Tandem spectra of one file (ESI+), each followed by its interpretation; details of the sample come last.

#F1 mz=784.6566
109.1032 (170), 121.1003 (231), 133.1045 (98), 135.1182 (135), 147.1174 (173, C11H15+), 149.1336 (256, C11H17+), 151.0759 (999, C9H11O2+), 152.0792 (120), 163.1533 (112), 175.1449 (110), 184.0720 (119), 187.1429 (89), 189.1570 (127), 191.1078 (460, C12H15O2+), 203.1795 (90, C15H23+), 205.1219 (162, C13H17O2+), 749.6240 (264, C53H81O2+), 750.6286 (140, C53H82O2+•)
Result: Likely formula C53H82O3 ([M+NH4]+, ion C53H86NO3+). Estimated probability 0.83. tR 5.5 min. CE 20.

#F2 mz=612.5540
107.0900 (38), 123.1137 (42), 149.1357 (46), 239.2451 (39), 313.2658 (352), 313.2774 (999, C22H35N+•), 314.2830 (119), 315.2806 (38), 339.2859 (568), 340.1919 (44), 340.2947 (131), 340.3080 (46), 577.4661 (39), 577.5191 (536, C37H69O4+), 578.5006 (49), 578.5304 (231), 579.5226 (52), 579.5517 (36)
Result: The ion is C37H74NO5+. Class: Glycerolipids. This scan alone may not settle the call. Estimated probability 0.98. tR 5.5 min. CE 20.

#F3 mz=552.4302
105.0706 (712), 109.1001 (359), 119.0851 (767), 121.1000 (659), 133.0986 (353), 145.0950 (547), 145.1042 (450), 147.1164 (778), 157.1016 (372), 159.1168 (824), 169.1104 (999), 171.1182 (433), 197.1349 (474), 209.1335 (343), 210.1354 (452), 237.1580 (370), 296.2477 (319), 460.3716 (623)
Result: Fragments with one fitting formula: 171.1182 C13H15+, 159.1168 C12H15+, 157.1016 C12H13+, 105.0706 C8H9+. Formula: undetermined. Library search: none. tR 5.5 min. CE 20.

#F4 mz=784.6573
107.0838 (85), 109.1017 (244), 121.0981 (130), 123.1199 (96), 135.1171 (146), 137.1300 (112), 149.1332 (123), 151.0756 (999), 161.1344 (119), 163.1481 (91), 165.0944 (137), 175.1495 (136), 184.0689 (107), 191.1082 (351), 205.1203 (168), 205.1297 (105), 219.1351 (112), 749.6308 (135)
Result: Fragments with one fitting formula: 163.1481 C12H19+, 149.1332 C11H17+, 109.1017 C8H13+. Formula: undetermined. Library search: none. tR 5.5 min. CE 20.

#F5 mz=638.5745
109.1027 (25), 121.1058 (63), 135.1182 (129), 137.1029 (25), 165.1586 (22), 167.1520 (22), 265.2603 (75), 284.9504 (23), 313.2857 (23), 337.2768 (30), 339.2888 (999, C21H39O3+), 339.3856 (36), 340.2946 (344), 341.3008 (107), 342.3053 (56), 603.5348 (493, C39H71O4+), 603.6007 (31), 604.5436 (318, C39H72O4+•)
Result: Ion formula probably C39H76NO5+. tR 5.5 min. CE 20.

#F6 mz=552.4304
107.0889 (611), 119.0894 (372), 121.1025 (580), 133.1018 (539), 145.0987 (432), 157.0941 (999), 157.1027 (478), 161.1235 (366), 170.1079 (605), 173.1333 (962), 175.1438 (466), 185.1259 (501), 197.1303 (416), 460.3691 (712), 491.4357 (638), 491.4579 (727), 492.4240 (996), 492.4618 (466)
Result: Fragments with one fitting formula: 173.1333 C13H17+, 157.1027 C12H13+, 133.1018 C10H13+. Formula: undetermined. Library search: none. tR 5.5 min. CE 20.

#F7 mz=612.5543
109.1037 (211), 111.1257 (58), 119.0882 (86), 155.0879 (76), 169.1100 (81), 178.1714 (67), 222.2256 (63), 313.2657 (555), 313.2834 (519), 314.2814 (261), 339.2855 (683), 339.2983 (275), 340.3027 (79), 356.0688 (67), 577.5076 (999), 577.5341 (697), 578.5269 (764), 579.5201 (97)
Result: Ion formula probably C37H74NO5+. Some main peaks are unassigned, so the spectrum may be mixed. tR 5.5 min. CE 20.

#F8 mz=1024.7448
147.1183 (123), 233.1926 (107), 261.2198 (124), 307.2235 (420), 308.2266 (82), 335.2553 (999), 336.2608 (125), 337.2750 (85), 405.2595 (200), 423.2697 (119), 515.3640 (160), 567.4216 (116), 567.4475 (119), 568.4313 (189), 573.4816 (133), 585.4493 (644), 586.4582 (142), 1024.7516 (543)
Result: Fragments with one fitting formula: 147.1183 C11H15+. Formula: undetermined. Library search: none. tR 5.6 min. CE 20.

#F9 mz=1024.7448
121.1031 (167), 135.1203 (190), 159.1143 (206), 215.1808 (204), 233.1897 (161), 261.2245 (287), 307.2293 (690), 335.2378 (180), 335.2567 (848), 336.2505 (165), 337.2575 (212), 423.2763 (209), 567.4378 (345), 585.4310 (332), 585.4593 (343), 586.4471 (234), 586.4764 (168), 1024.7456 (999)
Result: Formula: undetermined. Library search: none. tR 5.5 min. CE 20.

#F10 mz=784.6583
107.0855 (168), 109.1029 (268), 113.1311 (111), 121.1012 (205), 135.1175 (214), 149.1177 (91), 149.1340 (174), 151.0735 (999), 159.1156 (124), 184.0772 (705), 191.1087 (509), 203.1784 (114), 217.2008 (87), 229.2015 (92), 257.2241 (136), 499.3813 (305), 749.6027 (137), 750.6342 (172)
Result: Fragments with one fitting formula: 149.1340 C11H17+, 149.1177 C7H17O3+, 107.0855 C8H11+. Formula: undetermined. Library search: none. tR 5.6 min. CE 20.

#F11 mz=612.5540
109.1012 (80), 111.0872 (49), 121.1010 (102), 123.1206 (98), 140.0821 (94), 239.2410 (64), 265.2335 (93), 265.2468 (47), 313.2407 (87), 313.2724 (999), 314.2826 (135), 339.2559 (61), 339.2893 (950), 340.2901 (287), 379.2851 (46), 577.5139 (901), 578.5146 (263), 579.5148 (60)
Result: The ion is C37H74NO5+. This scan alone may not settle the call. tR 5.5 min. CE 20.

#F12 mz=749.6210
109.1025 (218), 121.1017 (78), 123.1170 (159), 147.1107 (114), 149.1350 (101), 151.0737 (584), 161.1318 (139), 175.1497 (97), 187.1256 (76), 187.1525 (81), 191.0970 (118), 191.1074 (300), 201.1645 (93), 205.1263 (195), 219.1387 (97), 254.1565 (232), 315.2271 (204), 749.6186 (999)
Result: Fragments with one fitting formula: 109.1025 C8H13+. Formula: undetermined. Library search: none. tR 5.5 min. CE 20.

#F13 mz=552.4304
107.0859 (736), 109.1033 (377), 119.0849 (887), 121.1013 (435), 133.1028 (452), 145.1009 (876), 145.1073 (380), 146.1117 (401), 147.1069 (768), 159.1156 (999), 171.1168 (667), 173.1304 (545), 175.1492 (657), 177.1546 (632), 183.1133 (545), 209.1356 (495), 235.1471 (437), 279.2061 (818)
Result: Fragments with one fitting formula: 171.1168 C13H15+, 145.1009 C11H13+, 107.0859 C8H11+. Formula: undetermined. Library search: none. tR 5.5 min. CE 20.

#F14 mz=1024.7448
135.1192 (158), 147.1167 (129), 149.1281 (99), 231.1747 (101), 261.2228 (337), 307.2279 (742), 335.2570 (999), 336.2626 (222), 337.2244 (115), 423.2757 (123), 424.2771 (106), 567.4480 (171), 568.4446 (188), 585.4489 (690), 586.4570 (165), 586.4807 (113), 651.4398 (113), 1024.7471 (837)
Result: Fragments with one fitting formula: 149.1281 C6H17N2O2+, 147.1167 C11H15+. Formula: undetermined. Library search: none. tR 5.6 min. CE 20.

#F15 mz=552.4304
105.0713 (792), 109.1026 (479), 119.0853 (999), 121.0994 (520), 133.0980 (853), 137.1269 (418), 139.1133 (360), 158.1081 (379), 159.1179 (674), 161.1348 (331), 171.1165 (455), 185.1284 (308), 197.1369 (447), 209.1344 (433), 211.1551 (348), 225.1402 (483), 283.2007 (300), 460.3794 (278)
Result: Fragments with one fitting formula: 159.1179 C12H15+, 119.0853 C9H11+, 109.1026 C8H13+, 105.0713 C8H9+. Formula: undetermined. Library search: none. tR 5.5 min. CE 20.

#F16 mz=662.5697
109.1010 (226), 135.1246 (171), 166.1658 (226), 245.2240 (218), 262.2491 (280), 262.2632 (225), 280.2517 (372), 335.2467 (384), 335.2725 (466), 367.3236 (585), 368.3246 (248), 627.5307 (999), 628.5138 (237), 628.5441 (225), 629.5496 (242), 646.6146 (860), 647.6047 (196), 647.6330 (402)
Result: Ion formula probably C41H76NO5+. Some main peaks are unassigned, so the spectrum may be mixed. tR 5.5 min. CE 20.

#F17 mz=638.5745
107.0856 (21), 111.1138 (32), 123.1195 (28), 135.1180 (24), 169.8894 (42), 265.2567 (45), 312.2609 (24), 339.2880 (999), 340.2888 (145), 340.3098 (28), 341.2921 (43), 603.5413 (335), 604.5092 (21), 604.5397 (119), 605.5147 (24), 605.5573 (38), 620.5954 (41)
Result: The ion is C39H76NO5+. This scan alone may not settle the call. tR 5.5 min. CE 20.

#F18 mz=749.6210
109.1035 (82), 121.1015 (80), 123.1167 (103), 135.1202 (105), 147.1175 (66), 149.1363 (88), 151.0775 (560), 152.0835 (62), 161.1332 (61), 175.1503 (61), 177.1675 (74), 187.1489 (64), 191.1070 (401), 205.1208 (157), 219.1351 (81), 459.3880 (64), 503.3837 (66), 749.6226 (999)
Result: Ion formula probably C53H81O2+. tR 5.5 min. CE 20.

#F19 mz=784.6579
107.0853 (95, C8H11+), 109.1024 (174, C8H13+), 121.1004 (226), 135.1180 (196), 137.1348 (135), 149.1338 (188, C11H17+), 151.0760 (999, C9H11O2+), 152.0792 (102), 161.1330 (96, C12H17+), 163.1496 (89, C12H19+), 177.1656 (91), 184.0712 (96), 189.1656 (104, C14H21+), 191.1017 (262), 191.1106 (368), 203.1767 (111), 205.1228 (240, C13H17O2+), 749.6252 (198, C53H81O2+)
Result: Likely formula C53H82O3 ([M+NH4]+, ion C53H86NO3+). Estimated probability 0.83. tR 5.5 min. CE 20.

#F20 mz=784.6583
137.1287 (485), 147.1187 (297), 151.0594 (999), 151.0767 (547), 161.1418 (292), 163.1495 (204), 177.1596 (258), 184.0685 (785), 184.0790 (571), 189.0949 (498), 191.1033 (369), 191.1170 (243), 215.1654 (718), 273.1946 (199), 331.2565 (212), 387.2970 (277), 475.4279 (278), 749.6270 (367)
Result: Ion formula probably C53H86NO3+. This scan alone may not settle the call. Some main peaks are unassigned, so the spectrum may be mixed. tR 5.6 min. CE 20.

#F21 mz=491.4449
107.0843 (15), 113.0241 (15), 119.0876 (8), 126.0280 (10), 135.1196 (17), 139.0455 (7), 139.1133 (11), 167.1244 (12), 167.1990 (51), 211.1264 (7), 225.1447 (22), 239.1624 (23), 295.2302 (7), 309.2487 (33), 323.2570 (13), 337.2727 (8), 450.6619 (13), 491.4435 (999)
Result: Fragments with one fitting formula: 113.0241 C5H5O3+. Formula: undetermined. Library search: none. tR 5.6 min. CE 20.

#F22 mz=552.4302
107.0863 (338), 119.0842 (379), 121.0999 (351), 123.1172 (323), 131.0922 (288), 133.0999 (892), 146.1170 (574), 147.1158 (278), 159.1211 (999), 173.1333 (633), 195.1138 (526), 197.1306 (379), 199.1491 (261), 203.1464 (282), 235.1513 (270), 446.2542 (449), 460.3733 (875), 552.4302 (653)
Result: Fragments with one fitting formula: 173.1333 C13H17+, 107.0863 C8H11+. Formula: undetermined. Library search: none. tR 5.5 min. CE 20.

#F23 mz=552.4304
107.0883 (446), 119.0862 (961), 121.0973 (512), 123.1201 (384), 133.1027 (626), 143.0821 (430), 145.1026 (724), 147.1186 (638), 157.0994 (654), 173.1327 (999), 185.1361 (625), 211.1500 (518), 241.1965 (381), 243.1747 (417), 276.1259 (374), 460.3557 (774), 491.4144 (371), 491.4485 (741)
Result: Fragments with one fitting formula: 173.1327 C13H17+, 145.1026 C11H13+, 133.1027 C10H13+, 119.0862 C9H11+. Formula: undetermined. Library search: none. tR 5.5 min. CE 20.

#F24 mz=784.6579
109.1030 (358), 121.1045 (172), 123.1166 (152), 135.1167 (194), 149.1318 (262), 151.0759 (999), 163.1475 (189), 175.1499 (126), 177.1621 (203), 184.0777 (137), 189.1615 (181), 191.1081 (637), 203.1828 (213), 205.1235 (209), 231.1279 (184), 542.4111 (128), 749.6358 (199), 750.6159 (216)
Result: Formula: undetermined. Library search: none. tR 5.5 min. CE 20.

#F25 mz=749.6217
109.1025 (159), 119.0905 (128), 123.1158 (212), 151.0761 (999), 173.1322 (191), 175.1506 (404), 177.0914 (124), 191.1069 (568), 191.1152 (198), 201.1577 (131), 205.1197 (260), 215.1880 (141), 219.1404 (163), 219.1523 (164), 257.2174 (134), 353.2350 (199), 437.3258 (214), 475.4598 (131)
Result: Ion formula probably C53H81O2+. This scan alone may not settle the call. tR 5.5 min. CE 20.

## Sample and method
Listed for the study as a whole: Arabidopsis thaliana, Oryza sativa, Solanum melongena, blank sample
Acquired on: Waters XEVO-G2QTOF
Study: A lipidome atlas in MS-DIAL 4 (Plants study)
